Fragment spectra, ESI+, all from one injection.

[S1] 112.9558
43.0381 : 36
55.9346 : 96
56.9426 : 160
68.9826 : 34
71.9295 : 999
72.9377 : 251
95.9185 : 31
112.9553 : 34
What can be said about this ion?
Reads as inorganic or metal-containing ion.

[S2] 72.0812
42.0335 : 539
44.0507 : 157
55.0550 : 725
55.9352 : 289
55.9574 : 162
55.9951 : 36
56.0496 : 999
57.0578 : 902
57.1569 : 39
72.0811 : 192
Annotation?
C4H10N+; most likely C4H9N as [M+H]+. No structure assigned.
Assigned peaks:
- 42.0335 C2H4N+ (C2H6 lost)
- 55.0550 C4H7+ (NH3 lost)
- 56.0496 C3H6N+ (CH4 lost)
- 72.0811 precursor

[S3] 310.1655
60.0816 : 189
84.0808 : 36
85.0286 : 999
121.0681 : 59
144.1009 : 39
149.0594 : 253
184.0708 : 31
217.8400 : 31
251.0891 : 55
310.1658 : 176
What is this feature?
Candidate ion formulas, none certain: C16H24NO5+, score 0.17. Small ions: 85.0286 C4H5O2+. Commonly read as 85.0286 (the acylcarnitine marker), though other structures fit.

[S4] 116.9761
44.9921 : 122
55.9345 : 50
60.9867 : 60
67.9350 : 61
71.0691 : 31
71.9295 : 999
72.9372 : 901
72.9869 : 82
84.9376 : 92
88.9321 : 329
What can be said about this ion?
Reads as inorganic or metal-containing ion.

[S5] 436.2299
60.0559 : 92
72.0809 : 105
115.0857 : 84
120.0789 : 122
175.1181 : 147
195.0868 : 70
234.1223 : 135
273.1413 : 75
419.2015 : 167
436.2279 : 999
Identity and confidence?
Neutral losses: NH3 to 419.2015. Small ions: 72.0809 C4H10N+.

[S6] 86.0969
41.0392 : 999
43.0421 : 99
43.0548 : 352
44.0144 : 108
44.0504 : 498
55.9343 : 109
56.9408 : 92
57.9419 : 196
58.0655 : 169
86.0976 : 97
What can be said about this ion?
Neutral losses: C2H4 to 58.0655, C3H6 to 44.0504, C2H7N to 41.0392. Small ions: 58.0655 C3H8N+, 43.0548 C3H7+, 41.0392 C3H5+.

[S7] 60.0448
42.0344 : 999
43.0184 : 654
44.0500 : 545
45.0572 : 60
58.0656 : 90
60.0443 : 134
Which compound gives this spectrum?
The ion is C2H6NO+.
Assigned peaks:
- 42.0344 C2H4N+ (H2O lost)
- 43.0184 C2H3O+ (NH3 lost)
- 60.0443 precursor

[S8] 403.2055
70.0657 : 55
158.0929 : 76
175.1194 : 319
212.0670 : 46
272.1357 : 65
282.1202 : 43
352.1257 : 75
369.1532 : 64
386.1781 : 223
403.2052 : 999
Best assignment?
Tentatively Asn-Asn-Arg, NC(=O)CC(N)C(=O)NC(CC(N)=O)C(=O)NC(CCCN=C(N)N)C(=O)O or a related isomer (C14H26N8O6, [M+H]+). Class: Polypeptides.
Assigned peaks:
- 70.0657 C4H8N+
- 158.0929 C6H12N3O2+
- 175.1194 C6H15N4O2+
- 272.1357 C10H18N5O4+
- 282.1202 C11H16N5O4+
- 386.1781 C14H24N7O6+ (NH3 lost)
- 403.2052 precursor
Chance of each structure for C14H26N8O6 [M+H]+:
- 59% Asn-Asn-Arg, NC(=O)CC(N)C(=O)NC(CC(N)=O)C(=O)NC(CCCN=C(N)N)C(=O)O
- 41% other

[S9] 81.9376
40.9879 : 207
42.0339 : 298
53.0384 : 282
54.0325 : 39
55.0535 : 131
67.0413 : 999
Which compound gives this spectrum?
No confident match or formula.

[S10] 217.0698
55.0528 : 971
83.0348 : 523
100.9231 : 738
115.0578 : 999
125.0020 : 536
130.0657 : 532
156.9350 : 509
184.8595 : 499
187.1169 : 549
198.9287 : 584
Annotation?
Unassigned.

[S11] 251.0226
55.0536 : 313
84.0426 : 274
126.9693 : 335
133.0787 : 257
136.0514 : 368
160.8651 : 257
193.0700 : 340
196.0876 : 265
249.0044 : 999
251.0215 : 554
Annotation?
Small ions: 55.0536 C4H7+.

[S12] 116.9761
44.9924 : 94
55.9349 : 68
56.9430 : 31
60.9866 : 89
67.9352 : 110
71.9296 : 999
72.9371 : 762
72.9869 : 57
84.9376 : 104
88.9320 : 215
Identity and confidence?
Reads as inorganic or metal-containing ion.

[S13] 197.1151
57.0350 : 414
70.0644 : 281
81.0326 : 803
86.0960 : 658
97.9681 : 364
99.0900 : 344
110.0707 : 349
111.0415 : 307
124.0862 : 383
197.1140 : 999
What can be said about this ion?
Small ions: 124.0862 C6H10N3+, 110.0707 C5H8N3+, 86.0960 C5H12N+. Commonly read as 110.0707 (histidine immonium), 86.0960 (leucine or isoleucine immonium), though other structures fit.

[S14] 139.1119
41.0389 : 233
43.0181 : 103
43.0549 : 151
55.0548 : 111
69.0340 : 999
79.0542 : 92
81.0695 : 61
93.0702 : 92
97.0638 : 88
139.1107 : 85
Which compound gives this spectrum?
[M+H]+ of C9H14O, probably Isophorone, CC1=CC(=O)CC(C)(C)C1. Class: Organooxygen compounds.
Assigned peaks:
- 41.0389 C3H5+ (C6H10O lost)
- 43.0181 C2H3O+ (C7H12 lost)
- 43.0549 C3H7+ (C6H8O lost)
- 55.0548 C4H7+ (C5H8O lost)
- 69.0340 C4H5O+ (C5H10 lost)
- 79.0542 C6H7+ (C3H8O lost)
- 81.0695 C6H9+ (C3H6O lost)
- 93.0702 C7H9+ (C2H6O lost)
- 97.0638 C6H9O+ (C3H6 lost)
- 139.1107 precursor
Chance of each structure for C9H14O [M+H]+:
- 73% Isophorone, CC1=CC(=O)CC(C)(C)C1
- 10% 3,4,5-trimethylcyclohex-2-en-1-one, CC1=CC(=O)CC(C)C1C
- 4% 4-ethyl-3,4-dimethylcyclopent-2-en-1-one, CCC1(C)CC(=O)C=C1C
- 3% 3,5,6-trimethylcyclohex-2-en-1-one, CC1=CC(=O)C(C)C(C)C1
- 10% other

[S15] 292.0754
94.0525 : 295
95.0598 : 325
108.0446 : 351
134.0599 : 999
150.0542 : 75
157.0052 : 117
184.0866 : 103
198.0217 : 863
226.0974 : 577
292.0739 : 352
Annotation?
[M+H]+ of C13H13N3O3S, probably CC(=O)Nc1ccc(S(=O)(=O)Nc2ccccn2)cc1. Class: Benzene and substituted derivatives.
Assigned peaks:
- 94.0525 C5H6N2+•
- 95.0598 C5H7N2+ from *Nc1ccccn1
- 108.0446 C6H6NO+
- 134.0599 C8H8NO+ from *c1ccc(NC(C)=O)cc1
- 150.0542 C8H8NO2+
- 184.0866 C11H10N3+
- 198.0217 C8H8NO3S+ from *S(=O)(=O)c1ccc(NC(C)=O)cc1
- 226.0974 C13H12N3O+ (H2O2S lost)
- 292.0739 precursor
Chance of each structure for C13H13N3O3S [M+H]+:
- 82% CC(=O)Nc1ccc(S(=O)(=O)Nc2ccccn2)cc1
- 18% other

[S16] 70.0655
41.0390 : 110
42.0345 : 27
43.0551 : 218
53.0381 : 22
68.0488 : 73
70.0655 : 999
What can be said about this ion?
C4H8N+; most likely C4H7N as [M+H]+. No structure assigned.
Assigned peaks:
- 41.0390 C3H5+ (CH3N lost)
- 42.0345 C2H4N+ (C2H4 lost)
- 43.0551 C3H7+ (HCN lost)
- 53.0381 C4H5+ (NH3 lost)
- 70.0655 precursor
Chance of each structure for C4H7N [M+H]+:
- 37% 1-Pyrroline, C1=NCCC1
- 63% other

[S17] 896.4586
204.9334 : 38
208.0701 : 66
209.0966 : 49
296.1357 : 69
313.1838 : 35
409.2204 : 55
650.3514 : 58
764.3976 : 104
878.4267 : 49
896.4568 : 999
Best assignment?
Tentatively NC(N)=NCCCC(NC(=O)CC1(CC(=O)N2CCN(C3c4ccccc4NC(=O)c4ccccc43)CC2)CCCC1)C(=O)NCCn1c(=O)n(-c2ccccc2)n(-c2ccccc2)c1=O (C49H57N11O6, [M+H]+).
Assigned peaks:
- 208.0701 C7H8N6O2+•
- 209.0966 C15H13O+
- 764.3976 C40H50N11O5+
- 896.4568 precursor
Chance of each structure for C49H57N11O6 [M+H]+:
- 57% NC(N)=NCCCC(NC(=O)CC1(CC(=O)N2CCN(C3c4ccccc4NC(=O)c4ccccc43)CC2)CCCC1)C(=O)NCCn1c(=O)n(-c2ccccc2)n(-c2ccccc2)c1=O
- 43% other

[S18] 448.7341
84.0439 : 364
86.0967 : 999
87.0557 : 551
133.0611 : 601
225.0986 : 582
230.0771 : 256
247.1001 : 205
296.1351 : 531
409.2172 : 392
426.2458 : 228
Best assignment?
Small ions: 87.0557 C3H7N2O+, 86.0967 C5H12N+, 84.0439 C4H6NO+. Commonly read as 84.0439 (glutamate or glutamine fragment), though other structures fit.

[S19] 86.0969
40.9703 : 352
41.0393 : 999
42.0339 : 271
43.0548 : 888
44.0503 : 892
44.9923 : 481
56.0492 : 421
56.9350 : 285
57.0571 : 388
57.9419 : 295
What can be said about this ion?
C5H12N+; most likely C5H11N as [M+H]+. No structure assigned. This scan alone may not settle the call.
Assigned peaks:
- 41.0393 C3H5+ (C2H7N lost)
- 42.0339 C2H4N+ (C3H8 lost)
- 43.0548 C3H7+ (C2H5N lost)
- 44.0503 C2H6N+ (C3H6 lost)
- 56.0492 C3H6N+ (C2H6 lost)

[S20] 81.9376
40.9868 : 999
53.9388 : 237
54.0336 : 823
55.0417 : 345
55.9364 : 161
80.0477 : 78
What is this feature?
Reads as inorganic or metal-containing ion.

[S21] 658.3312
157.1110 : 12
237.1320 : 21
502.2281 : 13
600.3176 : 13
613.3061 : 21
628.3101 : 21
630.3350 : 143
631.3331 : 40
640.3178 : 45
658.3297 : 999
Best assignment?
Neutral losses: H2O to 640.3178, CO to 630.3350.

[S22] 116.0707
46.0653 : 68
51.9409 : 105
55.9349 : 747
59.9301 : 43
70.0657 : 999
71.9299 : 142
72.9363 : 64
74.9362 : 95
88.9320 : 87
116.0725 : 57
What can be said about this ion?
[M+H]+ of C5H9NO2, probably Proline, O=C(O)C1CCCN1. Class: Carboxylic acids and derivatives.
Assigned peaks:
- 46.0653 C2H8N+ (C3H2O2 lost)
- 70.0657 C4H8N+ pyrrolinium (proline/pyrrolidine immonium)
Chance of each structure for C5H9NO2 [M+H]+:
- 79% Proline, O=C(O)C1CCCN1
- 21% other

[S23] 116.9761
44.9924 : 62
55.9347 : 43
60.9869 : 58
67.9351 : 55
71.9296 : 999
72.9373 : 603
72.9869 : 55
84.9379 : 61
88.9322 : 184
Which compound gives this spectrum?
Reads as inorganic or metal-containing ion.

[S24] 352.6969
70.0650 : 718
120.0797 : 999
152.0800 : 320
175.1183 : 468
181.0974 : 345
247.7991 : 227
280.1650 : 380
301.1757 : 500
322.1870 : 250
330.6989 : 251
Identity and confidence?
Small ions: 70.0650 C4H8N+. Commonly read as 70.0650 (proline immonium), though other structures fit.

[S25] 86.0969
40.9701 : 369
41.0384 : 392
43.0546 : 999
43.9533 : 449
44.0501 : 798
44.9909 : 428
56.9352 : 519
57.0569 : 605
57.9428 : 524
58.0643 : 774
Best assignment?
Ion formula probably C5H12N+.
Assigned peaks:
- 41.0384 C3H5+ (C2H7N lost)
- 43.0546 C3H7+ (C2H5N lost)
- 44.0501 C2H6N+ (C3H6 lost)
- 58.0643 C3H8N+ (C2H4 lost)

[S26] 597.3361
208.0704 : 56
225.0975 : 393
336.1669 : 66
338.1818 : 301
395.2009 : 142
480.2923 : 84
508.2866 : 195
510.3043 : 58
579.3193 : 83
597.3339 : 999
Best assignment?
C26H45N8O8+; most likely C26H44N8O8 as [M+H]+. No structure assigned.
Assigned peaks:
- 208.0704 C7H8N6O2+•
- 336.1669 C15H22N5O4+
- 480.2923 C22H38N7O5+
- 508.2866 C23H38N7O6+ (C3H7NO2 lost)
- 597.3339 precursor

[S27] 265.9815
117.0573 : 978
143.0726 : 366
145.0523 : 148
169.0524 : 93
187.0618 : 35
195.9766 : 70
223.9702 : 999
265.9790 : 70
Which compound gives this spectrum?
C11H9BrNO2+; most likely C11H8BrNO2 as [M+H]+. No structure assigned.
Assigned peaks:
- 117.0573 C8H7N+•
- 143.0726 C10H9N+•
- 145.0523 C9H7NO+•
- 223.9702 C9H7BrNO+ (C2H2O lost)
- 265.9790 precursor

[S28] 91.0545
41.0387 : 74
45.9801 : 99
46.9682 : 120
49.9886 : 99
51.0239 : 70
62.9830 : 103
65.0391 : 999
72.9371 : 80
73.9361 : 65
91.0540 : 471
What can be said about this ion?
Ion formula probably C7H7+. The call may need more than this one scan.
Assigned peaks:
- 41.0387 C3H5+ (C4H2 lost)
- 65.0391 C5H5+ (C2H2 lost)
- 91.0540 precursor

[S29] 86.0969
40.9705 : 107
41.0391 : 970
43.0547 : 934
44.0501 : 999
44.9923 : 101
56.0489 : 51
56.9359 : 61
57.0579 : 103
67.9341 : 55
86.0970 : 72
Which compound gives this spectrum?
C5H12N+; most likely C5H11N as [M+H]+. No structure assigned.
Assigned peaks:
- 41.0391 C3H5+ (C2H7N lost)
- 43.0547 C3H7+ (C2H5N lost)
- 44.0501 C2H6N+ (C3H6 lost)
- 56.0489 C3H6N+ (C2H6 lost)
- 86.0970 precursor
Chance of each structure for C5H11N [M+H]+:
- 5% 1-propylaziridine, CCCN1CC1
- 5% 3-methylbutan-1-imine, CC(C)CC=N
- 4% pentan-2-imine, CCCC(C)=N
- 86% other

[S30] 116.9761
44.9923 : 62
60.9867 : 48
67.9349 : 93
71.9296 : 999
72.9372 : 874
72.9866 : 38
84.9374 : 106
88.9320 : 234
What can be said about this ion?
Reads as inorganic or metal-containing ion.

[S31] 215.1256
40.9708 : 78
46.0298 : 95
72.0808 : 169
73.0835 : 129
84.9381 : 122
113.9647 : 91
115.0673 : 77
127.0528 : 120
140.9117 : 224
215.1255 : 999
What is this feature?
Small ions: 72.0808 C4H10N+.

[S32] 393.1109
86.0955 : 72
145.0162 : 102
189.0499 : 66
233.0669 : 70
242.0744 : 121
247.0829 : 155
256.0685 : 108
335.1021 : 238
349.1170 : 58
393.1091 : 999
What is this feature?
Unknown.

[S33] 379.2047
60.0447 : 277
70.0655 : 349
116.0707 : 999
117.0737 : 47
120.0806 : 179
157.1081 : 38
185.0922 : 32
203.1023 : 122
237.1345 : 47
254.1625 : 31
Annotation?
Small ions: 120.0806 C8H10N+, 116.0707 C5H10NO2+, 70.0655 C4H8N+, 60.0447 C2H6NO+. Commonly read as 120.0806 (phenylalanine immonium), 70.0655 (proline immonium), though other structures fit.

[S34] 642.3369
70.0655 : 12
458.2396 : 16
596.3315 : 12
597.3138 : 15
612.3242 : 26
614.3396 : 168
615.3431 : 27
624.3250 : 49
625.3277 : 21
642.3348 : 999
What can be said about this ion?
Candidate ion formulas, none certain: C38H45FN3O5+, score 0.34. Neutral losses: H2O to 624.3250, CO to 614.3396, CH2O to 612.3242. Small ions: 70.0655 C4H8N+.

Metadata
Species: Homo sapiens
MS platform: 6545 Q-TOF LC/MS
Dose: 15 uL injection
Title: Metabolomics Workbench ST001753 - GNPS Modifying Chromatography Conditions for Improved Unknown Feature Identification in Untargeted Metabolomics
Tags: GNPS
Accession: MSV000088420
